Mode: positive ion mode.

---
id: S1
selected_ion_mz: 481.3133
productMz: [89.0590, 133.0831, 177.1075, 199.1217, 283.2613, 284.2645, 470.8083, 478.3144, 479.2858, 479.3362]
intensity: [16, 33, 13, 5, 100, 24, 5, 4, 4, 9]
Tentative composition C25H46NaO7+. The call may need more than this one scan. (p = 0.55). RT = 7.3 min.
Assigned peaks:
  m/z 283.2613 C18H35O2+

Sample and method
Organism: Homo sapiens
Acquired on: maXis
Preparation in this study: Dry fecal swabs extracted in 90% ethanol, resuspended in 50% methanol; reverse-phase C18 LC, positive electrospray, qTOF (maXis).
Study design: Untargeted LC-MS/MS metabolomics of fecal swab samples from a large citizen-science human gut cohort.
Material: feces
Clinical group: healthy
Extract: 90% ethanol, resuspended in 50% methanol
Data set: AmericanGut3K dataset
Keywords: Fecal
Repository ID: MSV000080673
